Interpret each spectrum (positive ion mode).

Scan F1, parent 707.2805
(95.0844, 6) C7H11+ | (158.9603, 6) | (179.1061, 5) C11H15O2+ | (187.1460, 4) | (309.2776, 10) | (310.2830, 10) | (311.2894, 6) | (337.1013, 5) | (361.2341, 6) C20H34NaO4+ | (365.1342, 100) C20H22NaO5+ | (366.1402, 25) | (453.3032, 9) | (704.6198, 5) | (705.5700, 5)
Tentative composition C40H44NaO10+. Confidence 0.60. tR 12.2 min.

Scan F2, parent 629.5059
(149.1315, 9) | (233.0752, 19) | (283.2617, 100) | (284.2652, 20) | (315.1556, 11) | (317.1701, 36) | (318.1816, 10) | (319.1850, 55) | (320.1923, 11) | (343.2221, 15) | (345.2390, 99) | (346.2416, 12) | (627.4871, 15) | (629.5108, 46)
Fragments with one fitting formula: 149.1315 C11H17+. No confident formula. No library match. tR 12.3 min.

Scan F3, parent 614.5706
(239.1402, 4) | (283.2681, 4) | (301.1779, 4) | (303.1933, 10) | (309.2766, 100) C20H37O2+ | (310.2436, 4) | (310.2805, 19) | (311.2867, 6) | (327.1881, 5) | (329.2030, 5) | (331.2223, 6) | (333.2004, 22) | (552.4378, 5) | (611.4932, 5)
C37H76NO5+; most likely C37H72O5 as [M+NH4]+. No structure assigned. Confidence 0.77. tR 12.3 min.

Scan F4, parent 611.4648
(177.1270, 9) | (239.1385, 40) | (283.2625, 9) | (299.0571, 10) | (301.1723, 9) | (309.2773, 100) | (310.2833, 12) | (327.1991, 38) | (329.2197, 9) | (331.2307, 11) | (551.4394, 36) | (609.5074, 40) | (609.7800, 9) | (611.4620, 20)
Tentative composition C39H63O5+. A better scan would help confirm this. Some main peaks are unassigned, so the spectrum may be mixed. tR 12.4 min.

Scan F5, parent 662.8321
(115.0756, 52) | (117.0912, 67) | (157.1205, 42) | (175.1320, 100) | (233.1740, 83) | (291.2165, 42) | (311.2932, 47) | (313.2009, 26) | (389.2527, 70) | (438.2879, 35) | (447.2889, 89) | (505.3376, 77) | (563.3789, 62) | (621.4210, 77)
Fragments with one fitting formula: 117.0912 C6H13O2+, 115.0756 C6H11O2+. No confident formula. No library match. tR 12.4 min.

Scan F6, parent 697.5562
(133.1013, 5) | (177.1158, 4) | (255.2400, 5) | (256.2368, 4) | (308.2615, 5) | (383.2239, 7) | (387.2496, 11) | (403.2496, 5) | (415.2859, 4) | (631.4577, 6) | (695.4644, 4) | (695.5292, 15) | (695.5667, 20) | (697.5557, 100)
Fragments with one fitting formula: 133.1013 C10H13+. No confident formula. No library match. tR 12.4 min.

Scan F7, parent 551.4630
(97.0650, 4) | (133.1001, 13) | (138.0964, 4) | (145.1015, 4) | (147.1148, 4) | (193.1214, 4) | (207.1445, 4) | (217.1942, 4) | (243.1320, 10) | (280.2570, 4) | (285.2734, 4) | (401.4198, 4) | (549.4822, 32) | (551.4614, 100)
Tentative composition C32H64NaO5+. Another ion of the same compound would help confirm this. tR 12.4 min.

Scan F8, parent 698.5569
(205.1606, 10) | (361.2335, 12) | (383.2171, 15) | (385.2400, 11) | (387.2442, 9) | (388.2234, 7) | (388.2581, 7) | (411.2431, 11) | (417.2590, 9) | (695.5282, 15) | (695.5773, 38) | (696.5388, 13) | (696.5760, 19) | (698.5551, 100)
No confident formula. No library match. tR 12.4 min.

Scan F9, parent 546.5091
(119.0845, 6) C9H11+ | (133.0822, 5) | (133.1031, 6) | (134.1031, 4) | (193.1245, 4) | (216.9911, 5) | (227.1980, 9) | (233.1161, 6) | (283.2635, 100) C18H35O2+ | (284.2664, 20) | (285.2664, 10) | (295.9001, 4) | (337.0982, 19) | (527.3805, 4)
C32H68NO5+; most likely C32H64O5 as [M+NH4]+. No structure assigned. Likely class: Fatty Acyls. Confidence 0.88. tR 12.5 min.
Candidates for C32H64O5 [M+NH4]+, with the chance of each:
- 2-[2-(2-decoxyethoxy)ethoxy]ethyl hexadecanoate, CCCCCCCCCCCCCCCC(=O)OCCOCCOCCOCCCCCCCCCC, p=0.46
- not listed, p=0.54

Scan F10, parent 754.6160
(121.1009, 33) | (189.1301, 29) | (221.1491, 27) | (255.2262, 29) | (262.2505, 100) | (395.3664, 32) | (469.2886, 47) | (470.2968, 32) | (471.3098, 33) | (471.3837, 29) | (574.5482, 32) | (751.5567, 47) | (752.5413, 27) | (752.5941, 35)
Tentative composition C44H84NO8+. A better scan would help confirm this. tR 12.5 min.

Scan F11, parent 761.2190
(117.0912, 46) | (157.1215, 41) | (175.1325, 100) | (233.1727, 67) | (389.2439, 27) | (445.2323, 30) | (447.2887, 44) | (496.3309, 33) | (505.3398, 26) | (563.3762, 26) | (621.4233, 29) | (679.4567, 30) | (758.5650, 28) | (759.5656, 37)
Fragments with one fitting formula: 117.0912 C6H13O2+. No confident formula. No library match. tR 12.5 min.

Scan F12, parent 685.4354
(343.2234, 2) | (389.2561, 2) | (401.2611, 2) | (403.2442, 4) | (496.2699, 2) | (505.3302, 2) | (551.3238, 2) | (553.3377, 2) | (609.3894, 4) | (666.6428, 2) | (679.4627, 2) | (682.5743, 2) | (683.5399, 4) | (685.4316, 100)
Tentative composition C42H63NaO4P+. Another ion of the same compound would help confirm this. tR 12.6 min.

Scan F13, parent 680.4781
(337.1040, 55) | (338.1064, 10) | (365.1337, 97) | (366.1385, 22) | (439.1985, 17) | (495.2644, 93) C30H40O4P+ | (496.2674, 29) | (551.3265, 100) C34H48O4P+ | (552.3278, 35) | (553.3329, 10) | (607.3905, 64) C38H56O4P+ loss of C4H11N | (608.3950, 36) C38H57O4P+• | (663.4528, 44) C42H64O4P+ loss of NH3 | (664.4528, 16)
[M+NH4]+ of C42H63O4P, probably Tris(2,4-di-tert-butylphenyl)phosphate, CC(C)(C)c1ccc(OP(=O)(Oc2ccc(C(C)(C)C)cc2C(C)(C)C)Oc2ccc(C(C)(C)C)cc2C(C)(C)C)c(C(C)(C)C)c1. Likely class: Organic phosphoric acids and derivatives. A better scan would help confirm this. Confidence 0.75. tR 12.6 min.
Candidates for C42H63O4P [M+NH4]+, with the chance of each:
- Tris(2,4-di-tert-butylphenyl)phosphate, CC(C)(C)c1ccc(OP(=O)(Oc2ccc(C(C)(C)C)cc2C(C)(C)C)Oc2ccc(C(C)(C)C)cc2C(C)(C)C)c(C(C)(C)C)c1, p=0.75
- not listed, p=0.25

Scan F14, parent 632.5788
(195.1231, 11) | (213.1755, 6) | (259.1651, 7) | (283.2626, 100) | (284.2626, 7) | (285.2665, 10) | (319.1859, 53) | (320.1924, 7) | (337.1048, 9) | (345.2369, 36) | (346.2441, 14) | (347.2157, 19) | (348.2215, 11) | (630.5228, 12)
The ion is C37H78NO6+. A better scan would help confirm this. Some main peaks are unassigned, so the spectrum may be mixed. tR 12.6 min.

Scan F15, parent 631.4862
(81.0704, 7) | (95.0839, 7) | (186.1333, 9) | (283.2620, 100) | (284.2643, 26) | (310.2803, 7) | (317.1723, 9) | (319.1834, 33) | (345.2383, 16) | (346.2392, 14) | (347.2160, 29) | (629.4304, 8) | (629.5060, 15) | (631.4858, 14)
Fragments with one fitting formula: 81.0704 C6H9+. No confident formula. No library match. tR 12.7 min.

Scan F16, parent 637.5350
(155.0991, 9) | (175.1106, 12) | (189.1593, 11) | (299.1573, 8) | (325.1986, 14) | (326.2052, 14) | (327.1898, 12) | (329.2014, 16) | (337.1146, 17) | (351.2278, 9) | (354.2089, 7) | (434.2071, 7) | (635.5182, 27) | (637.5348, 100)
Tentative composition C39H73O6+. A better scan would help confirm this. tR 12.7 min.

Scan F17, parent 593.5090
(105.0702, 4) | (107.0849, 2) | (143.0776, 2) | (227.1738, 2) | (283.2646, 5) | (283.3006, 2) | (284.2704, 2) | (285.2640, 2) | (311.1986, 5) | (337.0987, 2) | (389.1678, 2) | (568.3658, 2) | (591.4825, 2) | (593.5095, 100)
Fragments with one fitting formula: 107.0849 C8H11+, 105.0702 C8H9+. No confident formula. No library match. tR 12.7 min.

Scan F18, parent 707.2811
(105.0670, 4) | (147.1184, 5) | (279.1627, 5) | (283.2505, 4) | (311.2953, 7) | (365.1336, 100) C20H22NaO5+ | (366.1420, 18) C20H23NaO5+• | (367.1364, 4) | (495.2507, 7) | (551.3300, 10) | (607.3863, 5) | (663.4583, 7) | (703.5412, 4) | (705.5645, 17)
Tentative composition C40H44NaO10+. Confidence 0.65. tR 12.8 min.

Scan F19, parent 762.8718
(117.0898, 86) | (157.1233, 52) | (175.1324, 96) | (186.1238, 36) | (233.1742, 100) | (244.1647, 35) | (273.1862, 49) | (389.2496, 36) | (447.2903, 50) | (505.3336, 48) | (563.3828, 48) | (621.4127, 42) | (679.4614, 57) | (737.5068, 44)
No confident formula. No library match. tR 12.8 min.

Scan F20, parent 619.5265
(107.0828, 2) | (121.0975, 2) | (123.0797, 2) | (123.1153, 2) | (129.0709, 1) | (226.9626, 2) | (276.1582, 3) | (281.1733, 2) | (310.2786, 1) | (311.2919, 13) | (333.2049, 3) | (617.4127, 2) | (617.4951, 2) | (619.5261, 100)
Tentative composition C37H72NaO5+. Another ion of the same compound would help confirm this. tR 12.8 min.

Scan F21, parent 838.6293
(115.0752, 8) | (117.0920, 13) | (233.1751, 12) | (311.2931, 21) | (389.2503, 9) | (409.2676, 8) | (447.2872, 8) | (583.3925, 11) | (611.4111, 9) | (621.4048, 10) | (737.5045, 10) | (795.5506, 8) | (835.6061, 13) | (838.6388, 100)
Fragments with one fitting formula: 115.0752 C6H11O2+. No confident formula. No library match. tR 12.8 min.

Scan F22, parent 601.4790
(111.1174, 5) C8H15+ | (211.2292, 5) | (233.0757, 5) | (255.2298, 100) C16H31O2+ | (259.1622, 10) | (261.1528, 10) | (283.2540, 6) | (291.1914, 8) | (297.2784, 5) C19H37O2+ | (309.2788, 5) C20H37O2+ | (317.2046, 24) | (317.2907, 5) | (365.1307, 11) | (601.4860, 12) precursor
Tentative composition C38H65O5+. A better scan would help confirm this. Confidence 0.71. tR 12.8 min.

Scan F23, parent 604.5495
(199.1561, 3) | (255.2301, 100) C16H31O2+ | (256.2310, 11) | (261.1555, 3) | (283.2612, 13) C18H35O2+ | (289.1772, 4) | (291.1953, 6) | (297.2777, 5) C19H37O2+ | (317.2089, 6) | (337.1038, 3) | (365.1382, 4) | (380.2357, 3) | (601.4806, 2) | (602.4728, 5)
Tentative composition C35H74NO6+. Confidence 0.66. tR 12.8 min.
Candidates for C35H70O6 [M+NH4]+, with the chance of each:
- CCCCCCCCCCCCCOCCOCCOCCOCCOC(=O)CCCCCCCCCCCCC (in silico), p=0.17
- not listed, p=0.83

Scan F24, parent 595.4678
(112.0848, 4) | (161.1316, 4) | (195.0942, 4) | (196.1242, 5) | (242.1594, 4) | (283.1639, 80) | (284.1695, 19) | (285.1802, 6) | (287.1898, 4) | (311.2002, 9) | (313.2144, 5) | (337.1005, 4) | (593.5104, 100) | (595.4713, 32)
Tentative composition C39H63O4+. A better scan would help confirm this. Some main peaks are unassigned, so the spectrum may be mixed. tR 12.9 min.

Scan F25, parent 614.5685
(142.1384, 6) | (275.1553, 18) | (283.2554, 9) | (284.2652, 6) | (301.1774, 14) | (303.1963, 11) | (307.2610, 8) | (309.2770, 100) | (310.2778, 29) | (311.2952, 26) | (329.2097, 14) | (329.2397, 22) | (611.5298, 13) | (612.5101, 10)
Tentative composition C37H76NO5+. tR 12.9 min.

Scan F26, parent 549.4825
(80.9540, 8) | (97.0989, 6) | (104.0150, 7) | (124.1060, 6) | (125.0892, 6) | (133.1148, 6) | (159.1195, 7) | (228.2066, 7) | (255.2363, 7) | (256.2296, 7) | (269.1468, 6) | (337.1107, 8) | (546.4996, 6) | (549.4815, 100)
Tentative composition C33H66NaO4+. Another ion of the same compound would help confirm this. tR 12.9 min.

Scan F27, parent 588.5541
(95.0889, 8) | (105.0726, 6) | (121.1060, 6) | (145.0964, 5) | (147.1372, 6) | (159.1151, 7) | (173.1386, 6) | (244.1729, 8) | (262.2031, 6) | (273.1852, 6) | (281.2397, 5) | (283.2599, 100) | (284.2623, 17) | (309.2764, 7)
Tentative composition C35H74NO5+. A better scan would help confirm this. Some main peaks are unassigned, so the spectrum may be mixed. tR 12.9 min.

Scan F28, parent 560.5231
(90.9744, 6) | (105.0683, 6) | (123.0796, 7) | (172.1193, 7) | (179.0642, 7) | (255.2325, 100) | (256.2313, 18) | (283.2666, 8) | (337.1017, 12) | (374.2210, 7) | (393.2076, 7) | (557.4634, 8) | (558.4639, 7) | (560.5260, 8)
The ion is C33H70NO5+. A better scan would help confirm this. tR 12.9 min.

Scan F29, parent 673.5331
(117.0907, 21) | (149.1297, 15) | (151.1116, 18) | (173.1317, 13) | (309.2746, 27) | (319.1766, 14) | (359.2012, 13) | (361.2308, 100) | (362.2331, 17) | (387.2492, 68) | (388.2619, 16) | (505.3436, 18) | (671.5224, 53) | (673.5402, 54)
Fragments with one fitting formula: 173.1317 C13H17+, 151.1116 C10H15O+, 117.0907 C6H13O2+. No confident formula. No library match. tR 13.0 min.

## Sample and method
Organism or sample type: Homo sapiens
MS platform: maXis
Study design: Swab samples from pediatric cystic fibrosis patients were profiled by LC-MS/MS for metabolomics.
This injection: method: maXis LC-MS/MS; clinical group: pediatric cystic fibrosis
Data set: Pediatric CF samples
Keywords: Cystic fibrosis, pediatric
Repository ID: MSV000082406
